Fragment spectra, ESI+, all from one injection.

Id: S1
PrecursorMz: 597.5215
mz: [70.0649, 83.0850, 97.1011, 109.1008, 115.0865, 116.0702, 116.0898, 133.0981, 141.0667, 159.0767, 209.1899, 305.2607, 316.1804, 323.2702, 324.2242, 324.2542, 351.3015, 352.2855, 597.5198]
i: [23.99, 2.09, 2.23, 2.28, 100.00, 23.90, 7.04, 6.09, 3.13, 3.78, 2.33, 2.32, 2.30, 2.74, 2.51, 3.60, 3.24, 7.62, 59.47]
ann: ["C4H8N+", null, null, null, "C5H11N2O+", "C5H10NO2+", null, null, null, null, null, null, null, null, null, null, null, null, "precursor"]
-> [M+H]+ of C35H68N2O5; a weak lead is 5-amino-2-(9-undecanoyloxynonadecanoylamino)pentanoic acid, CCCCCCCCCCC(=O)OC(CCCCCCCCCC)CCCCCCCC(=O)NC(CCCN)C(=O)O or something close to it. Class: Carboxylic acids and derivatives. Estimated probability 0.53. Elutes at 1127 s.

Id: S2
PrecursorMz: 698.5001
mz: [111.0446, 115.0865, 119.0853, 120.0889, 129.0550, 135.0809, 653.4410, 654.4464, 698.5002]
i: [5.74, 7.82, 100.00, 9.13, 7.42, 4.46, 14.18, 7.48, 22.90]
ann: ["C6H7O2+", null, "C9H11+", null, "C6H9O3+", "C9H11O+", "C40H61O7+ (loss of C2H7N)", null, "precursor"]
-> Tentative composition C42H68NO7+. This scan alone may not settle the call. Estimated probability 0.71. Elutes at 1161 s.
Candidates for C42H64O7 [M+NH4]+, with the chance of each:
  CCCCCCCCCCCCCCCCCC(=O)OCC(O)C1OC(c2ccc(C)c(C)c2)OC2COC(c3ccc(C)c(C)c3)OC21 (21%)
  other (79%)

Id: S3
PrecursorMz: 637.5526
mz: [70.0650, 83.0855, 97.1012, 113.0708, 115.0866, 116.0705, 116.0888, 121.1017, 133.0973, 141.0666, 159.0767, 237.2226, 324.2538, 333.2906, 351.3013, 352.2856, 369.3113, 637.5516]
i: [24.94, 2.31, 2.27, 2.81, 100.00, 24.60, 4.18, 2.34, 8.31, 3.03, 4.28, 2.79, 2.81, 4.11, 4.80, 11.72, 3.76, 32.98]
ann: ["C4H8N+", null, null, null, "C5H11N2O+", "C5H10NO2+", null, null, "C5H13N2O2+", null, "C6H11N2O3+", null, null, "C21H37N2O+", null, null, null, "precursor"]
-> C38H73N2O5+; most likely C38H72N2O5 as [M+H]+. No structure assigned. Class: Carboxylic acids and derivatives. Estimated probability 0.99. Elutes at 1204 s.
Candidates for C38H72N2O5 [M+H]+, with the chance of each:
  CCCCCCCCCC=CCCCCCCCC(=O)OC(CCCCCC)CCCCCCC(=O)NC(CCCN)C(=O)O (10%)
  CCCCCCCC=CCCCCCCCC(=O)OC(CCCCCCCC)CCCCCCC(=O)NC(CCCN)C(=O)O (8%)
  CCCCCCCCCCCC(CC(=O)NC(CCCN)C(=O)O)OC(=O)CCCCCCCCCC1CC1CCCCCC (in silico) (5%)
  other (77%)

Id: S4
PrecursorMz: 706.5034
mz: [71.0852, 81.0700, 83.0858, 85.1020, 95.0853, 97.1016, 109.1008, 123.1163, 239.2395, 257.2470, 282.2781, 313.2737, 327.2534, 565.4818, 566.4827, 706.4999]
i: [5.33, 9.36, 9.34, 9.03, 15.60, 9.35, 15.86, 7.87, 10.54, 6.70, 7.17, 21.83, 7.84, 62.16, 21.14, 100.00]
ann: ["C5H11+", "C6H9+", "C6H11+", "C6H13+", "C7H11+", "C7H13+", "C8H13+", "C9H15+", null, "C16H33O2+", "C18H36NO+", "C19H37O3+", "C19H35O4+", "C35H65O5+", null, "precursor"]
-> [M+H]+ of C37H72NO9P; a weak lead is CCCCCCCCCCCCCCCC(=O)NCCOP(=O)(O)OCC(COC(=O)CCCCC)OC(=O)CCCCCCCCC or something close to it. Class: Glycerophospholipids. Estimated probability 0.52. Elutes at 1153 s.

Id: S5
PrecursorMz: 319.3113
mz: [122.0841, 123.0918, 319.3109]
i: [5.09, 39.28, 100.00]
ann: ["C7H10N2+•", "C7H11N2+", "precursor"]
-> [M]+ of C21H39N2; a weak lead is N,N-dimethyl-1-tetradecylpyridin-1-ium-4-amine, CCCCCCCCCCCCCC[n+]1ccc(N(C)C)cc1 or something close to it. This scan alone may not settle the call. Estimated probability 0.67. Elutes at 1144 s.
Candidates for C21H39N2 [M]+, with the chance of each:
  N,N-dimethyl-1-tetradecylpyridin-1-ium-4-amine, CCCCCCCCCCCCCC[n+]1ccc(N(C)C)cc1 (67%)
  other (33%)

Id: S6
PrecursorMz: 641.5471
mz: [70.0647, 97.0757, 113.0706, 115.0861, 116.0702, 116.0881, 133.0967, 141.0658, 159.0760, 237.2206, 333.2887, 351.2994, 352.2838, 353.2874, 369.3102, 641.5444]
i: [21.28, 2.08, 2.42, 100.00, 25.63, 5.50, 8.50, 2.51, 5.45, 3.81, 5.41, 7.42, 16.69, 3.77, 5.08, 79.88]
ann: ["C4H8N+", null, null, "C5H11N2O+", "C5H10NO2+", null, "C5H13N2O2+", null, "C6H11N2O3+", null, "C21H37N2O+", "C21H39N2O2+", "C21H38NO3+", null, "C21H41N2O3+", "precursor"]
-> C37H73N2O6+; most likely C37H72N2O6 as [M+H]+. No structure assigned. Class: Carboxylic acids and derivatives. Estimated probability 0.83. Elutes at 1195 s.

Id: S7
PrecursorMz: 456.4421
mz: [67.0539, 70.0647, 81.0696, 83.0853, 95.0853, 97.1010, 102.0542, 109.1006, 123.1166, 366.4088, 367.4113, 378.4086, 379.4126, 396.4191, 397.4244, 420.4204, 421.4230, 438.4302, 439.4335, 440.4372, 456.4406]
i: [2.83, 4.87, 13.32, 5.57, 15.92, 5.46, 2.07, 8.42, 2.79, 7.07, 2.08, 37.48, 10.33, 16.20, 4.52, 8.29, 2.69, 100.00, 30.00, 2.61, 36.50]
ann: [null, "C4H8N+", "C6H9+", "C6H11+", "C7H11+", "C7H13+", null, "C8H13+", null, "C25H52N+ (loss of C3H6O3)", null, "C26H52N+ (loss of C2H6O3)", null, "C26H54NO+ (loss of C2H4O2)", null, "C28H54NO+ (loss of 2 H2O)", null, "C28H56NO2+ (loss of H2O)", null, null, "precursor"]
-> Probably Cer 28:0;O2, C28H57NO3, as [M+H]+. Estimated probability 0.85. Elutes at 1152 s.

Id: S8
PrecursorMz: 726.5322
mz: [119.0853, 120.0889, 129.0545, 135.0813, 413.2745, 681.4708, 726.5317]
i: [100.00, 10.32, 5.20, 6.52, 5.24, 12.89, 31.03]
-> Precursor loses C2H7N to 681.4708. Fragments with one fitting formula: 129.0545 C6H9O3+, 119.0853 C9H11+. Elutes at 1206 s.

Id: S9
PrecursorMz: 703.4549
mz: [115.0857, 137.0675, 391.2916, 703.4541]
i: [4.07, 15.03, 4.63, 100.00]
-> Tentative composition C42H64NaO7+. This scan alone may not settle the call. Elutes at 1205 s.

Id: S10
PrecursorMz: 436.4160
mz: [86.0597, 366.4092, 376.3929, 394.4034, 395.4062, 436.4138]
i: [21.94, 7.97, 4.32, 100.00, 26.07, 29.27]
ann: ["C4H8NO+", "C25H52N+ (loss of C3H2O2)", "C26H50N+ (loss of C2H4O2)", "C26H52NO+ (loss of C2H2O)", null, "precursor"]
-> Tentative composition C28H54NO2+. Another ion of the same compound would help confirm this. Estimated probability 0.78. Elutes at 1180 s.

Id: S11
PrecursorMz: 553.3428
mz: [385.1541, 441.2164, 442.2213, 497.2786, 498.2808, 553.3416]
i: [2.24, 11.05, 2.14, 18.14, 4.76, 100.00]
ann: ["C20H27NaO4P+", "C24H35NaO4P+", null, "C28H43NaO4P+ (loss of C4H8)", null, "precursor"]
-> C32H51NaO4P+; most likely C32H51O4P as [M+Na]+. No structure assigned. Class: Organic phosphoric acids and derivatives. Another ion of the same compound would help confirm this. Estimated probability 0.87. Elutes at 1165 s.

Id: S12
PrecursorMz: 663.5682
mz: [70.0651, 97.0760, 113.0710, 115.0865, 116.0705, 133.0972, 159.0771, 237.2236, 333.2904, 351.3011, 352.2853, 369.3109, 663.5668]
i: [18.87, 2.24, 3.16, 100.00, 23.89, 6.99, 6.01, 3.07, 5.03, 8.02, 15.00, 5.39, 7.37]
ann: ["C4H8N+", null, null, "C5H11N2O+", "C5H10NO2+", "C5H13N2O2+", "C6H11N2O3+", null, "C21H37N2O+", "C21H39N2O2+", null, "C21H41N2O3+", "precursor"]
-> C40H75N2O5+; most likely C40H74N2O5 as [M+H]+. No structure assigned. Estimated probability 0.95. Elutes at 1215 s.
Candidates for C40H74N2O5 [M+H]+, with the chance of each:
  CCCCCCCC=CCCCCCCCC(=O)OC(C=CCCCCCCCC)CCCCCCC(=O)NC(CCCN)C(=O)O (8%)
  CCCCCC=CCC=CCCCCCCCC(=O)OC(CCCCCCCC)CCCCCCCC(=O)NC(CCCN)C(=O)O (4%)
  CCCCCC=CCC=CCCCCCCCCCCCC(=O)OC(CCCCCC)CCCCCC(=O)NC(CCCN)C(=O)O (3%)
  other (85%)

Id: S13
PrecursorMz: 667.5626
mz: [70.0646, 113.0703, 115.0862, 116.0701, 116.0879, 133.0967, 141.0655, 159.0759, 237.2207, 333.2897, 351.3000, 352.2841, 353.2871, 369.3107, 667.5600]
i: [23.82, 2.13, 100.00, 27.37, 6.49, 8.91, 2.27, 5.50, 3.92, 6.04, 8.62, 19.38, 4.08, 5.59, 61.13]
ann: ["C4H8N+", null, "C5H11N2O+", "C5H10NO2+", null, "C5H13N2O2+", null, "C6H11N2O3+", null, "C21H37N2O+", "C21H39N2O2+", "C21H38NO3+", null, "C21H41N2O3+", "precursor"]
-> C39H75N2O6+; most likely C39H74N2O6 as [M+H]+. No structure assigned. Class: Carboxylic acids and derivatives. Estimated probability 0.88. Elutes at 1195 s.
Candidates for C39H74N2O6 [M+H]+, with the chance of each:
  CCCCCCC=CCCCCCCCC(O)CC(=O)OC(CCCCCCCCCCCCC)CC(=O)NC(CCCN)C(=O)O (in silico) (11%)
  other (89%)

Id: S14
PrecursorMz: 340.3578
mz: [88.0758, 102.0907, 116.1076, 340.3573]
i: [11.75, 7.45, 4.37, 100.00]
ann: ["C4H10NO+", "C5H12NO+", "C6H14NO+", "precursor"]
-> [M+H]+ of C22H45NO; a weak lead is Docosanamide, CCCCCCCCCCCCCCCCCCCCCC(N)=O or something close to it. Class: Fatty Acyls. Estimated probability 0.69. Elutes at 1145 s.
Candidates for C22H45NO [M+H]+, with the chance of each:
  Docosanamide, CCCCCCCCCCCCCCCCCCCCCC(N)=O (69%)
  amylamine-C17:0, CCCCCCCCCCCCCCCCC(=O)NCCCCC (3%)
  other (28%)

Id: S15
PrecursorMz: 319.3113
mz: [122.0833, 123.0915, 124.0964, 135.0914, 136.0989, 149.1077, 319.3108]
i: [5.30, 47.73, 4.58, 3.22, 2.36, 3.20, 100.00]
ann: ["C7H10N2+•", "C7H11N2+", null, "C8H11N2+", null, "C9H13N2+", "precursor"]
-> [M]+ of C21H39N2; probably N,N-dimethyl-1-tetradecylpyridin-1-ium-4-amine, CCCCCCCCCCCCCC[n+]1ccc(N(C)C)cc1 or a near isomer. Estimated probability 0.72. Elutes at 1145 s.
Candidates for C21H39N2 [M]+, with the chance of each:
  N,N-dimethyl-1-tetradecylpyridin-1-ium-4-amine, CCCCCCCCCCCCCC[n+]1ccc(N(C)C)cc1 (72%)
  other (28%)

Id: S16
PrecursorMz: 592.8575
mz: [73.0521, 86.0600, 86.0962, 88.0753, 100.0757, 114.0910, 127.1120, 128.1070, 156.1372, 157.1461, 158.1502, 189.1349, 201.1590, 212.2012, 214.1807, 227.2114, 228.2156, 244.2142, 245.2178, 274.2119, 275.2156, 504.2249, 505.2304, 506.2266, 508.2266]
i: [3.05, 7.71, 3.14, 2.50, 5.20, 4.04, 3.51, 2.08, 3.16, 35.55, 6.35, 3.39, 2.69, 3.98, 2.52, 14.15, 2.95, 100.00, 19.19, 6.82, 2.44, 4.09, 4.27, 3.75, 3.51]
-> Fragments with one fitting formula: 100.0757 C5H10NO+, 86.0600 C4H8NO+. Elutes at 1126 s.

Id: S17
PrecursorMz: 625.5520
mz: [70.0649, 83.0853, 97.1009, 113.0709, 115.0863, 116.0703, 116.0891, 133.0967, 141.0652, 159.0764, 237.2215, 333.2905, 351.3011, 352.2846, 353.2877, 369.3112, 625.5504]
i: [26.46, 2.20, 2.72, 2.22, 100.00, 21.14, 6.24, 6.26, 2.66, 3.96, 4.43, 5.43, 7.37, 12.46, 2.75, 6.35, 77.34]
ann: ["C4H8N+", null, null, null, "C5H11N2O+", "C5H10NO2+", null, "C5H13N2O2+", null, null, "C16H29O+", "C21H37N2O+", "C21H39N2O2+", "C21H38NO3+", null, "C21H41N2O3+", "precursor"]
-> [M+H]+ of C37H72N2O5; a weak lead is CCCCCCCCCCCCCCCC(=O)OC(CCCCCCCCCCCCC)CC(=O)NC(CCCN)C(=O)O or something close to it. Class: Carboxylic acids and derivatives. Estimated probability 0.52. Elutes at 1213 s.
Candidates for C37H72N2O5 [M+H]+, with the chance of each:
  CCCCCCCCCCCCCCCC(=O)OC(CCCCCCCCCCCCC)CC(=O)NC(CCCN)C(=O)O (42%)
  CCCCCCCCCCCCCCCC(=O)OC(CCCCCCCC)CCCCCCC(=O)NC(CCCN)C(=O)O (4%)
  other (54%)

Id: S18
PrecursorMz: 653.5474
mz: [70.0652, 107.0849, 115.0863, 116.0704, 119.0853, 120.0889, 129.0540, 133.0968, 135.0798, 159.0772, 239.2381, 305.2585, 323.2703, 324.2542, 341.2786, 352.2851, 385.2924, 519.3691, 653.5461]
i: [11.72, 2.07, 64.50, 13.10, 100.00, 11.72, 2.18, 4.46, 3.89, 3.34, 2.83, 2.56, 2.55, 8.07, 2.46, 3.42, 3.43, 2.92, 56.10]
ann: ["C4H8N+", null, "C5H11N2O+", "C5H10NO2+", "C9H11+", null, null, "C5H13N2O2+", null, null, null, null, null, null, null, null, null, null, "precursor"]
-> C38H73N2O6+; most likely C38H72N2O6 as [M+H]+. No structure assigned. Class: Carboxylic acids and derivatives. This scan alone may not settle the call. Estimated probability 0.87. Elutes at 1149 s.
Candidates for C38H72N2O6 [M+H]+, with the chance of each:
  CCCCCCCCCCCC(CC(=O)NC(CCCN)C(=O)O)OC(=O)CC(O)CCCCCCCC1CC1CCCCCC (in silico) (8%)
  CCCCCCCCCCCC(CC(=O)NC(CCCN)C(=O)O)OC(=O)C(O)CCCCCCCCC1CC1CCCCCC (in silico) (4%)
  other (88%)

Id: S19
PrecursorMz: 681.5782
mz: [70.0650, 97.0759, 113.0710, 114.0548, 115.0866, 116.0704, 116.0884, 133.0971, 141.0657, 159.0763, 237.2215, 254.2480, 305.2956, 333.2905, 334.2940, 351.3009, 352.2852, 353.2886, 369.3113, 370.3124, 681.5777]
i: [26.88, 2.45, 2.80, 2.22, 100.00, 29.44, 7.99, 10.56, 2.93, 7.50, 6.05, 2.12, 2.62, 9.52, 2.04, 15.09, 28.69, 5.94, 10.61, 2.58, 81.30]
ann: ["C4H8N+", null, null, null, "C5H11N2O+", "C5H10NO2+", null, "C5H13N2O2+", null, "C6H11N2O3+", "C16H29O+", null, null, "C21H37N2O+", null, "C21H39N2O2+", "C21H38NO3+", null, "C21H41N2O3+", null, "precursor"]
-> [M+H]+ of C40H76N2O6; a weak lead is CCCCCCCCCCCCCC(CC(=O)NC(CCCN)C(=O)O)OC(=O)CC(O)CCCCCCCC1CC1CCCCCC or something close to it. Class: Carboxylic acids and derivatives. Estimated probability 0.53. Elutes at 1213 s.
Candidates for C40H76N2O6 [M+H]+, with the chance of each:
  CCCCCCCCCCCCCC(CC(=O)NC(CCCN)C(=O)O)OC(=O)C(O)CCCCCCCCC1CC1CCCCCC (30%)
  CCCCCCCCCCCCCC(CC(=O)NC(CCCN)C(=O)O)OC(=O)CC(O)CCCCCCCC1CC1CCCCCC (30%)
  other (40%)

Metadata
Source: Burkholderia
Acquired on: impact
Sample: genotype: wild type; strain: Burkholderia cenocepacia K56-2; extract: ethyl acetate; medium: LB
Project: Burkholderia trimethoprim LB
Accession: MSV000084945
